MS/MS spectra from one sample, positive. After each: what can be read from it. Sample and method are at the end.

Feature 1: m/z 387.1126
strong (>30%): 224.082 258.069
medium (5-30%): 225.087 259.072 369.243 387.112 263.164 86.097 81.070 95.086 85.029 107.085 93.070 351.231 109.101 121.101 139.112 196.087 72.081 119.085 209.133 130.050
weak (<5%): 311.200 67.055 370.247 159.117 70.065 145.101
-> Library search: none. Tentative formulas, best first: C18H19N4O4S+, score 0.11. Mass differences fit C5H7NO3 to 258.069. Small ions: 130.050 C5H8NO3+, 121.101 C9H13+, 119.085 C9H11+, 109.101 C8H13+, 107.085 C8H11+, 95.086 C7H11+, 93.070 C7H9+, 86.097 C5H12N+, 85.029 C4H5O2+, 81.070 C6H9+, 72.081 C4H10N+. Retention 206 s.

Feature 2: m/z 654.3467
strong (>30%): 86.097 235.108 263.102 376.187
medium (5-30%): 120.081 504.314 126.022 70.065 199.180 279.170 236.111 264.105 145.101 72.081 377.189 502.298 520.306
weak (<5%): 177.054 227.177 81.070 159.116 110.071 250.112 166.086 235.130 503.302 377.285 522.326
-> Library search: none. No confident formula. Small ions: 145.101 C11H13+, 120.081 C8H10N+, 86.097 C5H12N+, 72.081 C4H10N+, 70.065 C4H8N+. Retention 216 s.

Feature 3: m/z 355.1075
strong (>30%): 345.028 191.143 133.101 [C10H13+] 333.035 305.070 [C13H13N4O3S+ loss of CH6O2] 137.096 [C9H13O+] 259.119 [C13H15N4O2+ loss of CH4O3S]
medium (5-30%): 294.242 346.031 107.086 [C8H11+] 327.016 192.146 81.070 [C6H9+] 122.027 [C3H8NO2S+] 135.117 [C10H15+] 121.101 [C9H13+] 298.106 173.132 331.038 147.116 [C11H15+] 149.132 [C11H17+] 244.095 109.101 [C8H13+] 134.105 276.232 93.070 [C7H9+] 95.085 [C7H11+] 135.080 [C9H11O+]
-> C14H19N4O5S+; most likely C14H18N4O5S as [M+H]+. No structure assigned. A better scan would help confirm this. (p = 0.90). Retention 212 s.

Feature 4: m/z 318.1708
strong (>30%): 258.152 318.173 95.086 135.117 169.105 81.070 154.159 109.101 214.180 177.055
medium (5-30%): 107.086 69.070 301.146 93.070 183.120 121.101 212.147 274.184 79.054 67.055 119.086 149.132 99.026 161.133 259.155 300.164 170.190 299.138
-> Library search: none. No confident formula. Mass differences fit NH3 to 301.146. Small ions: 161.133 C12H17+, 154.159 C10H20N+, 149.132 C11H17+, 135.117 C10H15+, 121.101 C9H13+, 119.086 C9H11+, 109.101 C8H13+, 107.086 C8H11+, 95.086 C7H11+, 93.070 C7H9+, 81.070 C6H9+, 79.054 C6H7+, 69.070 C5H9+, 67.055 C5H7+. Retention 227 s.

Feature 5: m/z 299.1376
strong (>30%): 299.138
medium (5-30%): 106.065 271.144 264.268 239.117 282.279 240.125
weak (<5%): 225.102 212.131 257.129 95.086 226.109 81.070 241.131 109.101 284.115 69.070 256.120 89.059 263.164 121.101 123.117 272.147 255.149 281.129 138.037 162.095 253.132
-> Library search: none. No confident formula. Mass differences fit CO to 271.144, C2H4O2 to 239.117. Small ions: 123.117 C9H15+, 121.101 C9H13+, 109.101 C8H13+, 106.065 C7H8N+, 95.086 C7H11+, 89.059 C4H9O2+, 81.070 C6H9+, 69.070 C5H9+. Retention 231 s.

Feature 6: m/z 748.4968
strong (>30%): 86.096 [C5H12N+] 70.065 [C4H8N+] 120.081 [C8H10N+] 748.497 [precursor] 72.081 [C4H10N+]
medium (5-30%): 110.071 [C5H8N3+] 136.076 [C8H10NO+] 536.341 159.092 [C10H11N2+] 377.251 635.406 102.055 [C4H8NO2+] 84.081 [C5H10N+] 84.045 [C4H6NO+] 101.071 [C4H9N2O+] 382.893 133.066 [C9H9O+]
weak (<5%): 56.050 [C3H6N+]
-> C36H67N7NaO8+; most likely C36H67N7O8 as [M+Na]+. No structure assigned. Another ion of the same compound would help confirm this. (p = 0.86). Retention 207 s.

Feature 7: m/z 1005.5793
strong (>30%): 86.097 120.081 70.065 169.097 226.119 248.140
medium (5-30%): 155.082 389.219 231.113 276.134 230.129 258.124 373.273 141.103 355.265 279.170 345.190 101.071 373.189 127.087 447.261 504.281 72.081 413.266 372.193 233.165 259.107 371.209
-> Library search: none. No confident formula. Small ions: 141.103 C7H13N2O+, 120.081 C8H10N+, 101.071 C4H9N2O+, 86.097 C5H12N+, 72.081 C4H10N+, 70.065 C4H8N+. Retention 221 s.

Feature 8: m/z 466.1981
strong (>30%): 466.197 [precursor]
medium (5-30%): 304.117 [C16H18NO5+ loss of C9H10N2O] 406.175 [C23H24N3O4+ loss of C2H4O2] 285.123 [C16H17N2O3+ loss of C9H11NO3] 163.087 [C9H11N2O+] 93.070 [C7H9+] 95.085 [C7H11+] 81.070 [C6H9+] 107.086 [C8H11+] 109.065 [C7H9O+] 121.101 [C9H13+] 151.076 [C9H11O2+] 145.102 [C11H13+] 105.070 [C8H9+] 159.117 [C12H15+] 119.086 [C9H11+] 319.128 [C16H19N2O5+ loss of C9H9NO] 109.101 [C8H13+] 297.123 [C17H17N2O3+ loss of C8H11NO3] 239.118 [C15H15N2O+] 225.103 [C14H13N2O+] 389.151 [C23H21N2O4+ loss of C2H7NO2] 407.179 131.085 [C10H11+] 392.158 [C22H22N3O4+ loss of C3H6O2] 343.129 [C18H19N2O5+ loss of C7H9NO] 111.081 [C7H11O+] 76.039 [C2H6NO2+]
-> Best ion formula, uncertain: C25H28N3O6+. A better scan would help confirm this. (p = 0.79). Retention 225 s.

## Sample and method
Source: Mus musculus
Instrument: Q Exactive
Preparation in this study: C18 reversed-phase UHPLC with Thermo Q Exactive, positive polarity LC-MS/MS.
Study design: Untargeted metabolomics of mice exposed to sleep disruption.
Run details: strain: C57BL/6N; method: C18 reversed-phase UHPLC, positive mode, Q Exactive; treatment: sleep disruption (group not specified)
Title: ONR MouseStudy
Keywords: Sleep disruption
MassIVE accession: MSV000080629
